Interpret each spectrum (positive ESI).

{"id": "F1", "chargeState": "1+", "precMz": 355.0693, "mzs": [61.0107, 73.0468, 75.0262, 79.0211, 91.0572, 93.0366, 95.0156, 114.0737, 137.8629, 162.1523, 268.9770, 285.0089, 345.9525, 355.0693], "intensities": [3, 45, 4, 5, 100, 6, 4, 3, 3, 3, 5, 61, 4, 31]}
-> Likely siloxane background ion. Observed at 8.8 min.

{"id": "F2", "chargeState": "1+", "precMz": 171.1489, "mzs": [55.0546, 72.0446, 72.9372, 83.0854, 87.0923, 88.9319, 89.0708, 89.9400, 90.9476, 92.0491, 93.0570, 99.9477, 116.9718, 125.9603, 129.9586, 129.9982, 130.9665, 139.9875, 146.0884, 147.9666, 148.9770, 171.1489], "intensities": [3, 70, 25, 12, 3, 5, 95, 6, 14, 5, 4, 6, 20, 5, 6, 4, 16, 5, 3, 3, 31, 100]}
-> [M+H]+ of C9H18N2O; best candidate, uncertain: 3-Cyclohexyl-1,1-dimethylurea, CN(C)C(=O)NC1CCCCC1. Observed at 8.6 min.
Peaks:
72.0446 C3H6NO+
83.0854 C6H11+
89.0708 C3H9N2O+
92.0491 C6H6N+
171.1489 C9H19N2O+ (precursor)
Candidates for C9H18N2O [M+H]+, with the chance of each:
3-Cyclohexyl-1,1-dimethylurea, CN(C)C(=O)NC1CCCCC1 0.58
other 0.42

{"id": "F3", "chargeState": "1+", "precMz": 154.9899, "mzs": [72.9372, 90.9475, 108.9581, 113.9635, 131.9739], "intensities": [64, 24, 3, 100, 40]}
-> Likely inorganic or metal-containing ion. Observed at 8.6 min.

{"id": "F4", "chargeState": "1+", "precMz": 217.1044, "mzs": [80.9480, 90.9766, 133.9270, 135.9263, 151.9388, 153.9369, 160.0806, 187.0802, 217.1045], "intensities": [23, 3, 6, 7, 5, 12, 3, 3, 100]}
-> Likely inorganic or metal-containing ion. Observed at 8.8 min.

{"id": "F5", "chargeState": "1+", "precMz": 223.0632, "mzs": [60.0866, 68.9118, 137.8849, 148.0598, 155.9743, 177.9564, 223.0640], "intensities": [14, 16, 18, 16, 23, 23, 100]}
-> Likely inorganic or metal-containing ion. This scan alone may not settle the call. Observed at 8.8 min.

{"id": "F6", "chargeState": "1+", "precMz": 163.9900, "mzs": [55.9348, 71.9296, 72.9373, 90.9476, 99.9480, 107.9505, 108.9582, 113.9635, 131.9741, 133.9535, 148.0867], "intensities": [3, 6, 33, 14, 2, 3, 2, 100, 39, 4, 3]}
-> Likely inorganic or metal-containing ion. Observed at 8.8 min.

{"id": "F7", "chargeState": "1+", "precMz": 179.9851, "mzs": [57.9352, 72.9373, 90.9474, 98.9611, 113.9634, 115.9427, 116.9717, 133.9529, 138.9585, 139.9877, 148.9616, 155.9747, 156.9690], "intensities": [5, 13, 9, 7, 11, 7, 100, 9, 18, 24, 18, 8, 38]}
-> Likely iron adduct ion: FeC5H6N3O+. Observed at 8.6 min.

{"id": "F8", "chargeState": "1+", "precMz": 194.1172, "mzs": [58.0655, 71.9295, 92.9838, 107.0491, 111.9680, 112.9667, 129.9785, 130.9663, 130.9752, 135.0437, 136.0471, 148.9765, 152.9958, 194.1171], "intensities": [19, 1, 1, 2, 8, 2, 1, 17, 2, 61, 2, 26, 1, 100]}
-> [M]+ of C11H16NO2; best candidate, uncertain: (4-carboxyphenyl)methyl-trimethylazanium, C[N+](C)(C)Cc1ccc(C(=O)O)cc1. Observed at 8.6 min.
Peaks:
58.0655 C3H8N+
135.0437 C8H7O2+
194.1171 C11H16NO2+ (precursor)
Candidates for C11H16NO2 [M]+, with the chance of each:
(4-carboxyphenyl)methyl-trimethylazanium, C[N+](C)(C)Cc1ccc(C(=O)O)cc1 0.52
other 0.48

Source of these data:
Organism or sample type: Mus musculus
Mass spectrometer: Q Exactive
Study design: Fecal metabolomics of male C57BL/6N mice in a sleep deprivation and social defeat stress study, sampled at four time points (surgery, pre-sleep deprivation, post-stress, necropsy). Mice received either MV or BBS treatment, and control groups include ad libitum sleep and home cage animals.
Strain: C57BL/6N
Treatment: MV
Latitude and longitude as deposited: 42.06 N, 87.67 W
Time: surgery
Sleep: sleep deprivation
Method: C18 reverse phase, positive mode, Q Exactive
Extract: methanol-water (1:1)
Material: stool
Project: ONR Primary - Stool
